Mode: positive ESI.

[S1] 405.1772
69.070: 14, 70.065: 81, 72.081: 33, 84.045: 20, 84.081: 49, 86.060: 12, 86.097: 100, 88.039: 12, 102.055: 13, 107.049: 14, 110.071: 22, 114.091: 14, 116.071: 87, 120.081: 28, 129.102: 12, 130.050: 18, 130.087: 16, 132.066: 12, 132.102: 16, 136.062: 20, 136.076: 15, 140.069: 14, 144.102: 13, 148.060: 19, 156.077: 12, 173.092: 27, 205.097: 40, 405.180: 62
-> Formula candidates: C19H25N4O6+ 0.24. Low-mass fragments fit 173.092 C7H13N2O3+, 156.077 C6H10N3O2+, 144.102 C7H14NO2+, 136.076 C8H10NO+, 132.102 C6H14NO2+, 132.066 C5H10NO3+, 130.087 C6H12NO2+, 130.050 C5H8NO3+, 129.102 C6H13N2O+, 120.081 C8H10N+, 116.071 C5H10NO2+, 110.071 C5H8N3+, 107.049 C7H7O+, 102.055 C4H8NO2+, 88.039 C3H6NO2+, 86.097 C5H12N+, 86.060 C4H8NO+, 84.081 C5H10N+, 84.045 C4H6NO+, 72.081 C4H10N+, 70.065 C4H8N+, 69.070 C5H9+. Observed at 2.4 min.

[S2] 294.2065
70.066: 9 C4H8N+, 71.049: 12 C4H7O+, 72.081: 11 C4H10N+, 81.070: 8 C6H9+, 84.081: 20 C5H10N+, 86.097: 9 C5H12N+, 91.054: 5 C7H7+, 93.070: 6 C7H9+, 95.086: 5 C7H11+, 105.070: 5 C8H9+, 107.085: 7 C8H11+, 110.071: 5, 120.081: 5 C8H10N+, 121.101: 8, 123.117: 6 C9H15+, 124.076: 5 C7H10NO+, 139.112: 19 C9H15O+, 149.096: 9 C10H13O+, 167.106: 5 C10H15O2+, 185.118: 11 C10H17O3+, 206.119: 7 C12H16NO2+ (C5H12O lost), 232.169: 8 C15H22NO+ (C2H6O2 lost), 248.164: 11 C15H22NO2+ (C2H6O lost), 249.165: 5, 259.154: 21, 260.157: 4, 277.141: 12, 294.206: 100 precursor
-> Tentative composition C17H28NO3+. Observed at 2.5 min.

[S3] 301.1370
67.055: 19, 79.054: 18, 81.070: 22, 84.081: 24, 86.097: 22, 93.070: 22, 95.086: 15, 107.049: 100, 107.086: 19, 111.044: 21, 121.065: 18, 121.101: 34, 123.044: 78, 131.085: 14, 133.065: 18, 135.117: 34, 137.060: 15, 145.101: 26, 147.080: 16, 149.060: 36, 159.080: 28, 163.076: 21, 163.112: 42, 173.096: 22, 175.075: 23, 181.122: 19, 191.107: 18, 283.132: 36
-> Low-mass fragments fit 145.101 C11H13+, 135.117 C10H15+, 131.085 C10H11+, 121.065 C8H9O+, 107.086 C8H11+, 107.049 C7H7O+, 95.086 C7H11+, 93.070 C7H9+, 86.097 C5H12N+, 84.081 C5H10N+, 81.070 C6H9+, 79.054 C6H7+, 67.055 C5H7+. Observed at 2.6 min.

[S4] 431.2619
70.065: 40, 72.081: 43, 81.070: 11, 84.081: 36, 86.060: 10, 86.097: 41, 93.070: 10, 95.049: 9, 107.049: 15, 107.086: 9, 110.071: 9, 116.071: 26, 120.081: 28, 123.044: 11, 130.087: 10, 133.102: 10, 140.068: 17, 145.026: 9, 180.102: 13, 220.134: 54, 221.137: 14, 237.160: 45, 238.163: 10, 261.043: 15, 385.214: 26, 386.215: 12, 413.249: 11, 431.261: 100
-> Formula candidates: C18H35N6O6+ 0.10. Low-mass fragments fit 130.087 C6H12NO2+, 120.081 C8H10N+, 116.071 C5H10NO2+, 110.071 C5H8N3+, 107.086 C8H11+, 95.049 C6H7O+, 93.070 C7H9+, 86.097 C5H12N+, 86.060 C4H8NO+, 84.081 C5H10N+, 81.070 C6H9+, 72.081 C4H10N+, 70.065 C4H8N+. Observed at 2.8 min.

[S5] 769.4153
72.081: 36 C4H10N+, 121.065: 5 C8H9O+, 149.060: 14 C9H9O2+, 219.150: 7 C13H19N2O+, 220.133: 93 C13H18NO2+, 221.137: 12, 237.160: 78 C13H21N2O2+, 238.163: 9, 385.212: 100 C22H29N2O4+, 386.216: 22, 407.194: 17, 408.196: 6
-> Tentative composition C44H57N4O8+. Observed at 3.0 min.

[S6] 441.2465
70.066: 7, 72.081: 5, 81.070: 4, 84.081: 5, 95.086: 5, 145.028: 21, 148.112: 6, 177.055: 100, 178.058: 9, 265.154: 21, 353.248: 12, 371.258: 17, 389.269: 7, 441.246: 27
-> Low-mass fragments fit 148.112 C10H14N+, 95.086 C7H11+, 70.066 C4H8N+. Observed at 3.1 min.

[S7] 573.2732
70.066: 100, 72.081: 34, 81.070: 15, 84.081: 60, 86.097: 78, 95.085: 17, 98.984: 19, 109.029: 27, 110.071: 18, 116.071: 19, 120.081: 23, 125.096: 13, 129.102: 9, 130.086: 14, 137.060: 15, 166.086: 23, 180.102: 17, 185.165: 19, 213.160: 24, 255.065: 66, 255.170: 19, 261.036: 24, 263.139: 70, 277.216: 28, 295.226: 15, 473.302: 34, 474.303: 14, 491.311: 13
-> Low-mass fragments fit 130.086 C6H12NO2+, 120.081 C8H10N+, 116.071 C5H10NO2+, 110.071 C5H8N3+, 109.029 C6H5O2+, 95.085 C7H11+, 86.097 C5H12N+, 84.081 C5H10N+, 81.070 C6H9+, 72.081 C4H10N+, 70.066 C4H8N+. Observed at 3.1 min.

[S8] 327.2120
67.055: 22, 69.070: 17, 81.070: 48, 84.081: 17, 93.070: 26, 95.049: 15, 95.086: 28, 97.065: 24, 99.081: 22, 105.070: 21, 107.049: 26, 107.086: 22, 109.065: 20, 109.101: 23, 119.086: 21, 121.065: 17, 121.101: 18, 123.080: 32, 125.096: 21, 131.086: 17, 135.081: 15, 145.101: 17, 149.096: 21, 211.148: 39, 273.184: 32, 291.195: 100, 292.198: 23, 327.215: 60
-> Low-mass fragments fit 149.096 C10H13O+, 145.101 C11H13+, 135.081 C9H11O+, 131.086 C10H11+, 125.096 C8H13O+, 123.080 C8H11O+, 121.065 C8H9O+, 119.086 C9H11+, 109.101 C8H13+, 109.065 C7H9O+, 107.086 C8H11+, 107.049 C7H7O+, 105.070 C8H9+, 99.081 C6H11O+, 95.086 C7H11+, 93.070 C7H9+, 84.081 C5H10N+, 81.070 C6H9+, 69.070 C5H9+, 67.055 C5H7+. Observed at 3.2 min.

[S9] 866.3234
70.065: 4, 86.096: 7, 107.049: 81 C7H7O+, 108.052: 4, 111.044: 5 C6H7O2+, 119.049: 11 C8H7O+, 139.039: 6 C7H7O3+, 177.055: 4 C10H9O3+, 213.091: 100 C14H13O2+, 214.094: 13, 249.076: 6 C13H13O5+, 295.080: 4 C14H15O7+
-> Tentative composition C44H52NO17+. Observed at 3.4 min.

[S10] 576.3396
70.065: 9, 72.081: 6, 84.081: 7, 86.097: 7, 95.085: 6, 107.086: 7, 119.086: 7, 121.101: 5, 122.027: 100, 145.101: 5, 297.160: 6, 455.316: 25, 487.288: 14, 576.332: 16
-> Tentative composition C29H46N5O7+. This spectrum alone may not be enough to confirm it. Some main peaks are unassigned, so the spectrum may be mixed. Observed at 3.5 min.

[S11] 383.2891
67.055: 1 C5H7+, 69.070: 1 C5H9+, 70.065: 1 C4H8N+, 72.081: 2 C4H10N+, 74.071: 2, 81.070: 2 C6H9+, 93.070: 2 C7H9+, 95.086: 2 C7H11+, 105.070: 1 C8H9+, 107.049: 1 C7H7O+, 107.086: 2 C8H11+, 109.101: 2 C8H13+, 119.085: 2 C9H11+, 121.101: 2, 123.080: 1 C8H11O+, 131.049: 1 C9H7O+, 131.085: 1 C10H11+, 133.101: 2, 135.080: 1 C9H11O+, 145.101: 1 C11H13+, 147.116: 1 C11H15+, 157.065: 2 C11H9O+, 157.101: 1 C12H13+, 273.184: 1 C18H25O2+, 291.195: 1 C18H27O3+ (C3H12N2O lost), 303.194: 1, 321.206: 1, 383.289: 100 precursor
-> Tentative composition C21H39N2O4+. Observed at 3.8 min.

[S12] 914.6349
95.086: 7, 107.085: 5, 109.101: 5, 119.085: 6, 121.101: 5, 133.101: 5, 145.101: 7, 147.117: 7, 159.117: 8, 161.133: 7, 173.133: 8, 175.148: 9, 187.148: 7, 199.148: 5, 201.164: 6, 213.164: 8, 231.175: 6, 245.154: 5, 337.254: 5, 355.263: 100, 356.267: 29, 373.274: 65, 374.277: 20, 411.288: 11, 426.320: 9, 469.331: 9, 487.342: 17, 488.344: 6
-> Low-mass fragments fit 173.133 C13H17+, 161.133 C12H17+, 159.117 C12H15+, 147.117 C11H15+, 145.101 C11H13+, 119.085 C9H11+, 109.101 C8H13+, 95.086 C7H11+. Observed at 4.3 min.

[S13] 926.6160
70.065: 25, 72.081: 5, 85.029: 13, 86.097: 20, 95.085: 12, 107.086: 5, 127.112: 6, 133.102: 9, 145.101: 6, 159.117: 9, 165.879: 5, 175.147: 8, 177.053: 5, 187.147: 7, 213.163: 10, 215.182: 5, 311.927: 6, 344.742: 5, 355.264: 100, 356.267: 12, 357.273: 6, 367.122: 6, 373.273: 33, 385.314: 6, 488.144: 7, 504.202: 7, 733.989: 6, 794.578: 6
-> Low-mass fragments fit 159.117 C12H15+, 145.101 C11H13+, 107.086 C8H11+, 95.085 C7H11+, 86.097 C5H12N+, 85.029 C4H5O2+, 70.065 C4H8N+. Observed at 4.3 min.

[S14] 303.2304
58.066: 26, 69.070: 22 C5H9+, 71.086: 20 C5H11+, 81.070: 42 C6H9+, 83.086: 21 C6H11+, 91.054: 86 C7H7+, 93.070: 26 C7H9+, 95.085: 43 C7H11+, 99.081: 37 C6H11O+, 107.049: 57 C7H7O+, 107.085: 45 C8H11+, 109.101: 54 C8H13+, 119.085: 25 C9H11+, 121.101: 36, 124.076: 19, 131.086: 22 C10H11+, 133.101: 25, 135.117: 36 C10H15+, 141.091: 63 C8H13O2+, 147.117: 19 C11H15+, 153.091: 27 C9H13O2+, 169.122: 47 C10H17O2+, 175.148: 31 C13H19+, 180.102: 100, 197.081: 26, 212.238: 42, 257.190: 23 C18H25O+ (C2H6O lost), 303.231: 52 precursor
-> Tentative composition C20H31O2+. Observed at 4.8 min.

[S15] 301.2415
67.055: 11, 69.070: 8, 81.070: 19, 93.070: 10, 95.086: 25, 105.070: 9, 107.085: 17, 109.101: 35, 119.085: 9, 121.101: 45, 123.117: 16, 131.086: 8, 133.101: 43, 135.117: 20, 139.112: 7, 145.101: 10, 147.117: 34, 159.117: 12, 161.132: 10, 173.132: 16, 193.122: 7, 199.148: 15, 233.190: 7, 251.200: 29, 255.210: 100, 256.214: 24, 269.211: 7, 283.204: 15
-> Low-mass fragments fit 123.117 C9H15+, 109.101 C8H13+, 95.086 C7H11+, 93.070 C7H9+, 81.070 C6H9+, 69.070 C5H9+, 67.055 C5H7+. Observed at 4.8 min.

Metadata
Sample origin: Mus musculus
Acquired on: Q Exactive
Preparation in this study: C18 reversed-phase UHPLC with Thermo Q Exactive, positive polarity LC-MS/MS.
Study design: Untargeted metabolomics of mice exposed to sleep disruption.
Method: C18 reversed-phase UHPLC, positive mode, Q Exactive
Strain: C57BL/6N
Treatment: sleep disruption (group not specified)
Dataset: ONR MouseStudy
Keywords: Sleep disruption
